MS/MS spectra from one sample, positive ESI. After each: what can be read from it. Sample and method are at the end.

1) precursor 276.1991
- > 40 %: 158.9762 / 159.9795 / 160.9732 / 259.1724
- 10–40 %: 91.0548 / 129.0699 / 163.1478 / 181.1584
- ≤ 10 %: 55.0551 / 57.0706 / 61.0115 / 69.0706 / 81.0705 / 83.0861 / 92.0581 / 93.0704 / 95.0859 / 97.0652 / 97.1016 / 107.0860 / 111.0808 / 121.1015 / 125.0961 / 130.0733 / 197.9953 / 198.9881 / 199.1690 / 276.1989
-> Neutral losses: NH3 to 259.1724. Small ions: 83.0861 C6H11+. Observed at 6.6 min.

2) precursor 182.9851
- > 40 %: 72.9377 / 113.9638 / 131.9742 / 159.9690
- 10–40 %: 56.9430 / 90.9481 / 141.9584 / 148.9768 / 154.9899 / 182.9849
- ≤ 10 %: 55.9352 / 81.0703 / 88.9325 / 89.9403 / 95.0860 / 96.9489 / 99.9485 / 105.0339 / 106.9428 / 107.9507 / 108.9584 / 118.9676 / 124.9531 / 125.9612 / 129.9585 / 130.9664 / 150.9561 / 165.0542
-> Likely inorganic or metal-containing ion. (p = 0.80). Observed at 6.8 min.

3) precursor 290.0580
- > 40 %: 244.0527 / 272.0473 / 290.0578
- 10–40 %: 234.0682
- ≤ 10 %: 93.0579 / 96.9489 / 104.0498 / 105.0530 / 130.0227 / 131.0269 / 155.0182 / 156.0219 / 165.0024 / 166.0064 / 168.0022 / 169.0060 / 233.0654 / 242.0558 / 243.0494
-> Best ion formula, uncertain: C15H13ClNO3+. (p = 0.69). Observed at 6.7 min.
Peaks:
104.0498: C7H6N+
234.0682: C13H13ClNO+
244.0527: C14H11ClNO+
272.0473: C15H11ClNO2+
290.0578: C15H13ClNO3+ precursor
Ranked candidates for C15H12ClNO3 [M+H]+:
2-[2-amino-3-(4-chlorobenzoyl)phenyl]acetic acid, Nc1c(CC(=O)O)cccc1C(=O)c1ccc(Cl)cc1 (0.14)
none of these (0.86)

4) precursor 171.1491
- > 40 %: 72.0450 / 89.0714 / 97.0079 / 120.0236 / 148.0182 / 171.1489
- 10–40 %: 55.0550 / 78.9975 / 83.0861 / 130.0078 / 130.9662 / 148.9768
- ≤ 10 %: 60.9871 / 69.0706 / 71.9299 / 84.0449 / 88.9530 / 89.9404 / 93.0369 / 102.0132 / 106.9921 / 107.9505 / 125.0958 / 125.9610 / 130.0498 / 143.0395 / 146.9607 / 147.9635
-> Ion C9H19N2O+, likely [M+H]+ of C9H18N2O; structure open. Much of the strong signal is not assigned to this ion. Observed at 6.8 min.

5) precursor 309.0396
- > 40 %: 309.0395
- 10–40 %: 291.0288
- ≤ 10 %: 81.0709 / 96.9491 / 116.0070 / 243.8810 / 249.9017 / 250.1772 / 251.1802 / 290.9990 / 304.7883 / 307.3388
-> Composition C15H11ClN2NaO2+; not identified further. Another ion of the same compound would help confirm this. Observed at 6.7 min.

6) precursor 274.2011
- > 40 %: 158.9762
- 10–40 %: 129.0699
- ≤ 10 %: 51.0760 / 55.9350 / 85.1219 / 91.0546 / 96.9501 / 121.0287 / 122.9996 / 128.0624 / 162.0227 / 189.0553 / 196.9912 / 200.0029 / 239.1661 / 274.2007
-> No annotation. Observed at 6.6 min.

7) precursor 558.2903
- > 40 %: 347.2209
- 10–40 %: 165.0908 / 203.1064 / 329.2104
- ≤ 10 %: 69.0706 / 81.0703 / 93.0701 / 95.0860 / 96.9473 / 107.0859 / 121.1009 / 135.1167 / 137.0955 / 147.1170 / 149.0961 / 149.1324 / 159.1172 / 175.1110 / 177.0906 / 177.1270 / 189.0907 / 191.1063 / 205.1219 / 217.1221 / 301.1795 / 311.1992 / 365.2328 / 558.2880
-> Ion C27H44NO11+, likely [M+NH4]+ of C27H40O11; structure open. Observed at 6.8 min.

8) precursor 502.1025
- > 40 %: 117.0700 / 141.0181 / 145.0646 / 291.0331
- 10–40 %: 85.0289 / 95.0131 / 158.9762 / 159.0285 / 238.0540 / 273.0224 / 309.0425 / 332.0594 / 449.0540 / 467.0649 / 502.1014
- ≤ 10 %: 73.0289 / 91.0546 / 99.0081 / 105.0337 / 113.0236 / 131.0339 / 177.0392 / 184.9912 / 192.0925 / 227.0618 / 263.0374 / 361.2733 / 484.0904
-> Ion C22H26Cl2NO8+, likely [M+NH4]+ of C22H22Cl2O8; structure open. (p = 0.85). Observed at 6.7 min.
Peaks:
73.0289: C3H5O2+
85.0289: C4H5O2+
91.0546: C7H7+
95.0131: C5H3O2+
113.0236: C5H5O3+
117.0700: C9H9+
131.0339: C5H7O4+
141.0181: C6H5O4+
145.0646: C10H9O+
158.9762: C7H5Cl2+
159.0285: C6H7O5+
332.0594: C15H18Cl2O4+•
502.1014: C22H26Cl2NO8+ precursor

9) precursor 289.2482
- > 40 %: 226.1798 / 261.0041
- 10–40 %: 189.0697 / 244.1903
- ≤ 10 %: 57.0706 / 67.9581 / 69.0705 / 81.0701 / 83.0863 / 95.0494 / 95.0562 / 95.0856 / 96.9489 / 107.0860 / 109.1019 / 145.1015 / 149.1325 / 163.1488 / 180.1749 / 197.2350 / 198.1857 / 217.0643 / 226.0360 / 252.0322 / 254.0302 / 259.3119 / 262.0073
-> Neutral losses: C2H7N to 244.1903. Small ions: 83.0863 C6H11+, 81.0701 C6H9+. Observed at 6.5 min.

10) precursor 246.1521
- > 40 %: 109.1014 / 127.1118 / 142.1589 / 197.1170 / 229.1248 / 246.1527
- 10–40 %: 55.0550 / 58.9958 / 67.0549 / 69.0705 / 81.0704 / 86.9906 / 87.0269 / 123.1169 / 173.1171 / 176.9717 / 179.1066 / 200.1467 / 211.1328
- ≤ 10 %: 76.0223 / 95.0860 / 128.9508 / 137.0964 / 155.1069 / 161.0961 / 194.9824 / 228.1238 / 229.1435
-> Tentatively 2-octyl-1,3-thiazolidine-4-carboxylic acid, CCCCCCCCC1NC(C(=O)O)CS1 (C12H23NO2S, [M+H]+). Class: Carboxylic acids and derivatives. (p = 0.63). Observed at 6.6 min.
Peaks:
55.0550: C4H7+
58.9958: C2H3S+
67.0549: C5H7+
69.0705: C5H9+
76.0223: C2H6NS+
81.0704: C6H9+
86.9906: C3H3OS+
87.0269: C4H7S+
95.0860: C7H11+
109.1014: C8H13+
123.1169: C9H15+
127.1118: C8H15O+
137.0964: C9H13O+
142.1589: C9H20N+
155.1069: C9H15O2+
200.1467: C11H22NS+
246.1527: C12H24NO2S+ precursor
Ranked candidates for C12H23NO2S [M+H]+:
2-octyl-1,3-thiazolidine-4-carboxylic acid, CCCCCCCCC1NC(C(=O)O)CS1 (0.63)
none of these (0.37)

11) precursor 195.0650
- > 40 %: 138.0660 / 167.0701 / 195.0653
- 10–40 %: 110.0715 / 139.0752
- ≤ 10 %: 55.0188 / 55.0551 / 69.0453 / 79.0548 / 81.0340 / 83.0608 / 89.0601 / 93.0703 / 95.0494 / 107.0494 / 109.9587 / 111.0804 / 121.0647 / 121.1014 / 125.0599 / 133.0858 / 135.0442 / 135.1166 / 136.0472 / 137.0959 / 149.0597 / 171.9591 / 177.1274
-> Composition C10H11O4+; not identified further. (p = 0.98). Observed at 6.7 min.
Peaks:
79.0548: C6H7+
93.0703: C7H9+
95.0494: C6H7O+
121.0647: C8H9O+
139.0752: C8H11O2+
167.0701: C9H11O3+
195.0653: C10H11O4+ precursor

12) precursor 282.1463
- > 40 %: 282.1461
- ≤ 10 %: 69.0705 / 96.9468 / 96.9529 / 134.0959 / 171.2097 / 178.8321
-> Composition C13H25KNO3+; not identified further. Another ion of the same compound would help confirm this. Observed at 6.5 min.

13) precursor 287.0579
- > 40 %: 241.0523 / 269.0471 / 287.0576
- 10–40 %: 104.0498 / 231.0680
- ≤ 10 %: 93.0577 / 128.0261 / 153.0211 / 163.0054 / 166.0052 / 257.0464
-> Composition C15H12ClN2O2+; not identified further. Observed at 6.6 min.

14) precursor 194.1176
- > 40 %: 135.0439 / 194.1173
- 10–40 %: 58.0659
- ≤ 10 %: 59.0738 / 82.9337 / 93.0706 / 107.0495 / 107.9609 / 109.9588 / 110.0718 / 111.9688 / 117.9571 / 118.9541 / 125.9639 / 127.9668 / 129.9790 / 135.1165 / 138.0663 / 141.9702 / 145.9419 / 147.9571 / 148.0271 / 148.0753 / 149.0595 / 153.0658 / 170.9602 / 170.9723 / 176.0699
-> Best ion formula, uncertain: C11H16NO2+. This spectrum alone may not be enough to confirm it. (p = 0.76). Observed at 6.8 min.
Peaks:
58.0659: C3H8N+
107.0495: C7H7O+
135.0439: C8H7O2+
194.1173: C11H16NO2+ precursor
Ranked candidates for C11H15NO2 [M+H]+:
Butyl 4-aminobenzoate, CCCCOC(=O)c1ccc(N)cc1 (0.19)
none of these (0.81)

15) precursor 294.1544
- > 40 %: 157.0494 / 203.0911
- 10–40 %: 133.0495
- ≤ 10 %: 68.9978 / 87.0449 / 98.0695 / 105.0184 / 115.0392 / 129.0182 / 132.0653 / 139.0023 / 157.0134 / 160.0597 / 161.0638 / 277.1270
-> Likely Triethyl citrate, CCOC(=O)CC(O)(CC(=O)OCC)C(=O)OCC (C12H20O7, [M+NH4]+). Class: Carboxylic acids and derivatives. (p = 0.87). Observed at 6.7 min.
Peaks:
105.0184: C3H5O4+
129.0182: C5H5O4+
133.0495: C5H9O4+
157.0494: C7H9O4+
203.0911: C9H15O5+
Ranked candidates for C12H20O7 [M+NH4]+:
Triethyl citrate, CCOC(=O)CC(O)(CC(=O)OCC)C(=O)OCC (0.87)
none of these (0.13)

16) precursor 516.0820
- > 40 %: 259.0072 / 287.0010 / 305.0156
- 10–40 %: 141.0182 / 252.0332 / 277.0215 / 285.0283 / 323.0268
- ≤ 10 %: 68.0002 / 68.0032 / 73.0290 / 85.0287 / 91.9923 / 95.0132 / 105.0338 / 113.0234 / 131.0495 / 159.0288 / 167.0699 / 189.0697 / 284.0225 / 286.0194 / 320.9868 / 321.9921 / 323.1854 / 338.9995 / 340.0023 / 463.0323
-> Small ions: 113.0234 C5H5O3+, 85.0287 C4H5O2+. Observed at 6.6 min.

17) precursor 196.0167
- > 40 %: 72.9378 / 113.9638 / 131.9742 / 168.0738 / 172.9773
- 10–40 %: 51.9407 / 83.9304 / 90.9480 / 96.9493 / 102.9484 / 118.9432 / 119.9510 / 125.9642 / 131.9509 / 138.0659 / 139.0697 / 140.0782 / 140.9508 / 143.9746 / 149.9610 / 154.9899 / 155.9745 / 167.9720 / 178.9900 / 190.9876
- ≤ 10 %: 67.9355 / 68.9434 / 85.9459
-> Likely inorganic or metal-containing ion. (p = 0.65). Observed at 6.7 min.

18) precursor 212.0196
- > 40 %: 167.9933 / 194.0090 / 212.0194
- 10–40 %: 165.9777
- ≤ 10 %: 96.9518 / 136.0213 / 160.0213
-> Likely 2-(1,3-benzothiazol-2-ylsulfanyl)ethanol, OCCSc1nc2ccccc2s1 (C9H9NOS2, [M+H]+). Class: Benzothiazoles. (p = 0.79). Observed at 6.7 min.
Peaks:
136.0213: C7H6NS+
165.9777: C7H4NS2+
167.9933: C7H6NS2+
194.0090: C9H8NS2+
212.0194: C9H10NOS2+ precursor
Ranked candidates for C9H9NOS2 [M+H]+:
2-(1,3-benzothiazol-2-ylsulfanyl)ethanol, OCCSc1nc2ccccc2s1 (0.79)
none of these (0.21)

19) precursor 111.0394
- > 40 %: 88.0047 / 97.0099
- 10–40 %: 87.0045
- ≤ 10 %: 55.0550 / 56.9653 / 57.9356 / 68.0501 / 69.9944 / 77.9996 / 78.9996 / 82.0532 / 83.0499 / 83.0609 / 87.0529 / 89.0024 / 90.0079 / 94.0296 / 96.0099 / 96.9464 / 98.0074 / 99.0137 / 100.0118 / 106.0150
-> Unknown. Observed at 6.8 min.

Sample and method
Source: Homo sapiens
MS platform: Q Exactive Plus
Study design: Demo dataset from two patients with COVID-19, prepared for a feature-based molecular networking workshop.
Clinical group: COVID-19
Project: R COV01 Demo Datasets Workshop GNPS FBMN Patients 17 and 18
